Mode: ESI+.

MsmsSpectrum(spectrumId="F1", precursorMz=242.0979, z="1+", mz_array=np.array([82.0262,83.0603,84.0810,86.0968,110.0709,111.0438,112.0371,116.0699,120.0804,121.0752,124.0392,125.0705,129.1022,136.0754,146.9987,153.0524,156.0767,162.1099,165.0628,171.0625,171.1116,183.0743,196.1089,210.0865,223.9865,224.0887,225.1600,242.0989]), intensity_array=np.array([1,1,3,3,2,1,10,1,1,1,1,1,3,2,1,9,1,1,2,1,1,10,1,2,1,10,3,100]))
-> Fragments with one fitting formula: 86.0968 C5H12N+, 84.0810 C5H10N+. Often a marker: 86.0968 (leucine or isoleucine immonium), 84.0810 (lysine or pipecolate immonium); isomers are possible. No formula scored well. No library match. tR 36 s.

MsmsSpectrum(spectrumId="F2", precursorMz=279.1340, z="1+", mz_array=np.array([84.0446,84.0812,85.0399,85.0842,86.0964,95.0604,102.0547,104.0528,107.0489,110.0714,116.0707,119.0486,129.1025,130.0499,133.0314,136.0759,146.0598,147.0437,150.0586,165.0548,167.0817,174.0554,180.1508,182.0815,191.0821,205.1441,208.1444,213.0877,215.0843,219.0764,233.0672,233.1268,237.9081,243.0789,261.0888,279.1340]), intensity_array=np.array([8,6,2,2,3,3,2,5,4,2,22,3,3,2,3,27,3,2,10,5,12,2,2,10,2,5,1,9,3,3,2,4,2,2,11,100]), ann=["C4H6NO+","C5H10N+","C3H5N2O+","","C5H12N+","C5H7N2+","C4H8NO2+","","C7H7O+","","C5H10NO2+","C8H7O+","C6H13N2O+","C5H8NO3+","","C8H10NO+","C9H8NO+","C9H7O2+","","C9H9O3+","C8H11N2O2+","C10H8NO2+","","C9H12NO3+ (loss of C5H7NO)","C10H11N2O2+ (loss of C4H8O2)","","","C9H13N2O4+ (loss of C5H6)","","C11H11N2O3+ (loss of C3H8O)","","","","","","C14H19N2O4+ precursor"])
-> C14H19N2O4+; most likely C14H18N2O4 as [M+H]+. No structure assigned. Likely class: Carboxylic acids and derivatives. tR 39 s.
Structure candidates for C14H18N2O4 [M+H]+, most likely first: tyrosyl-proline, NC(Cc1ccc(O)cc1)C(=O)N1CCCC1C(=O)O: 0.30 | prolyltyrosine, O=C(O)C(Cc1ccc(O)cc1)NC(=O)C1CCCN1: 0.03 | something else: 0.67

MsmsSpectrum(spectrumId="F3", precursorMz=348.1770, z="1+", mz_array=np.array([84.0447,84.0810,86.0966,87.0555,87.0999,88.0396,101.0708,102.0551,118.0864,120.0654,128.1072,129.1024,130.0500,130.1056,136.0619,140.0704,141.1023,142.1228,148.0605,155.1180,156.1020,173.1287,175.1194,183.1132,187.1444,201.1236,203.1029,215.1393,217.0822,229.1187,231.0980,235.0927,330.1650]), intensity_array=np.array([9,5,84,8,2,3,3,6,3,10,7,4,9,2,30,4,5,3,26,3,5,100,4,8,12,86,6,7,8,13,2,14,5]), ann=["C4H6NO+","C5H10N+","C5H12N+","C3H7N2O+","","","","C4H8NO2+","","C4H10NO3+","C7H14NO+","C6H13N2O+","C5H8NO3+","","","C7H10NO2+","C7H13N2O+","","C5H10NO4+","","C8H14NO2+","C8H17N2O2+","","C9H15N2O2+","C9H19N2O2+","C9H17N2O3+","C8H15N2O4+","C10H19N2O3+","C8H13N2O5+","C10H17N2O4+","","C8H15N2O6+","C14H24N3O6+ (loss of H2O)"])
-> C14H26N3O7+; most likely C14H25N3O7 as [M+H]+. No structure assigned. tR 37 s.
Structure candidates for C14H25N3O7 [M+H]+, most likely first: Leu-Ser-Glu, CC(C)CC(N)C(=O)NC(CO)C(=O)NC(CCC(=O)O)C(=O)O: 0.17 | something else: 0.83

MsmsSpectrum(spectrumId="F4", precursorMz=390.1875, z="1+", mz_array=np.array([84.0447,84.0811,86.0967,87.0999,102.0550,127.0871,128.0709,129.0661,129.1024,130.0501,141.0658,147.1130,148.0606,170.1179,172.1083,173.0924,190.1186,195.0767,197.1287,215.1395,225.1231,241.0826,243.1343,243.1589,259.0930,277.1043]), intensity_array=np.array([22,4,100,3,21,3,3,6,4,17,2,2,35,4,3,3,4,3,23,67,5,14,42,2,21,5]), ann=["C4H6NO+","C5H10N+","C5H12N+","","C4H8NO2+","","","C5H9N2O2+","C6H13N2O+","C5H8NO3+","","","C5H10NO4+","C9H16NO2+","","","C7H16N3O3+","","C10H17N2O2+","C10H19N2O3+","C11H17N2O3+","C10H13N2O5+","C11H19N2O4+","","C10H15N2O6+","C10H17N2O7+"])
-> Tentatively Leu-Glu-Glu, CC(C)CC(N)C(=O)NC(CCC(=O)O)C(=O)NC(CCC(=O)O)C(=O)O or a related isomer (C16H27N3O8, [M+H]+). tR 36 s.
Structure candidates for C16H27N3O8 [M+H]+, most likely first: Leu-Glu-Glu, CC(C)CC(N)C(=O)NC(CCC(=O)O)C(=O)NC(CCC(=O)O)C(=O)O: 0.40 | Ile-Glu-Glu, CCC(C)C(N)C(=O)NC(CCC(=O)O)C(=O)NC(CCC(=O)O)C(=O)O: 0.06 | something else: 0.54

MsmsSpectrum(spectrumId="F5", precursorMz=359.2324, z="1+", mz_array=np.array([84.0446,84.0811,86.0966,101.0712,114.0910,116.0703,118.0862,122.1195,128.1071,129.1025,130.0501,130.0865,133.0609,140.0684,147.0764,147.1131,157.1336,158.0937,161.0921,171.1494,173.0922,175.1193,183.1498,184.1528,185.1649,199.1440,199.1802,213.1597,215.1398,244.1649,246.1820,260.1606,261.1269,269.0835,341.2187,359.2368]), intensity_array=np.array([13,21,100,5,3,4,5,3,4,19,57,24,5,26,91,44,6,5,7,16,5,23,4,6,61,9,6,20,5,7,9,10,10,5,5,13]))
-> Tentative formulas, best first: C21H31N2O3+ (score 0.66, explains 78%). Top candidate: [M+H]+ of C21H30N2O3. If C21H31N2O3+: fragments: 215.1398 C10H19N2O3+, 213.1597 C11H21N2O2+, 199.1802 C11H23N2O+, 199.1440 C10H19N2O2+, 185.1649 C10H21N2O+, 183.1498 C10H19N2O+, 173.0922 C7H13N2O3+, 171.1494 C9H19N2O+, 161.0921 C6H13N2O3+, 157.1336 C8H17N2O+, 147.1131 C6H15N2O2+, 147.0764 C5H11N2O3+, 133.0609 C4H9N2O3+, 130.0865 C6H12NO2+, 130.0501 C5H8NO3+, 129.1025 C6H13N2O+, 118.0862 C5H12NO2+, 101.0712 C4H9N2O+, 86.0966 C5H12N+, 84.0811 C5H10N+, 84.0446 C4H6NO+. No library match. tR 40 s.

MsmsSpectrum(spectrumId="F6", precursorMz=310.1776, z="1+", mz_array=np.array([83.0606,84.0446,84.0811,86.0963,98.0602,110.0714,116.0708,120.0809,126.0551,129.1022,136.0760,165.0552,167.1179,173.0918,182.0815,195.1127,213.1236,247.1083,250.1524,264.1243,292.1282,292.1739,293.1136,310.1759]), intensity_array=np.array([6,6,5,3,15,4,20,11,23,4,15,7,4,2,12,15,100,7,3,2,15,2,5,67]), ann=["C4H7N2+","C4H6NO+","C5H10N+","","C5H8NO+","C5H8N3+","C5H10NO2+","C8H10N+","C6H8NO2+","","C8H10NO+","C9H9O3+","C9H15N2O+","","C9H12NO3+","C10H15N2O2+","C10H17N2O3+ (loss of C5H7NO)","C13H15N2O3+ (loss of C2H9NO)","","","","","","C15H24N3O4+ precursor"])
-> [M+H]+ of C15H23N3O4; probably Pro-Pro-Pro, O=C(O)C1CCCN1C(=O)C1CCCN1C(=O)C1CCCN1 or a near isomer. Likely class: Polypeptides. tR 39 s.
Structure candidates for C15H23N3O4 [M+H]+, most likely first: Pro-Pro-Pro, O=C(O)C1CCCN1C(=O)C1CCCN1C(=O)C1CCCN1: 0.77 | something else: 0.23

MsmsSpectrum(spectrumId="F7", precursorMz=272.1601, z="1+", mz_array=np.array([84.0811,116.0706,127.0867,128.0708,155.0816,169.1337,173.0923,175.1192,183.0848,197.0912,197.1275,201.0952,215.1394,226.1551,227.1031,254.1488,255.1337,272.1595]), intensity_array=np.array([2,4,100,3,57,4,33,3,3,2,2,4,24,3,3,2,5,19]), ann=["","C5H10NO2+","C6H11N2O+","","C7H11N2O2+","","C7H13N2O3+ (loss of C5H9NO)","","","","","","C10H19N2O3+ (loss of C2H3NO)","","","","C12H19N2O4+ (loss of NH3)","C12H22N3O4+ precursor"])
-> Tentatively Gly-Pro-Val, CC(C)C(NC(=O)C1CCCN1C(=O)CN)C(=O)O or a related isomer (C12H21N3O4, [M+H]+). tR 37 s.
Structure candidates for C12H21N3O4 [M+H]+, most likely first: Gly-Pro-Val, CC(C)C(NC(=O)C1CCCN1C(=O)CN)C(=O)O: 0.54 | something else: 0.46

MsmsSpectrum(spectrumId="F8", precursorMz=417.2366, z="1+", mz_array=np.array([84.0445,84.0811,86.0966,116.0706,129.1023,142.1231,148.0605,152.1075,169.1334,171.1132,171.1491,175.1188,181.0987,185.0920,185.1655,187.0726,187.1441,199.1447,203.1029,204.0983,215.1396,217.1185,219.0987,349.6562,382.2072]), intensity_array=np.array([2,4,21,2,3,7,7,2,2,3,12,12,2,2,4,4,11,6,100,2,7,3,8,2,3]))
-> Fragments with one fitting formula: 142.1231 C8H16NO+, 86.0966 C5H12N+. Often a marker: 86.0966 (leucine or isoleucine immonium); isomers are possible. No formula scored well. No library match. tR 38 s.

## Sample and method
Source: Bacillus subtilis
MS platform: Q Exactive
Project: Bacillus-Fungus interaction IV
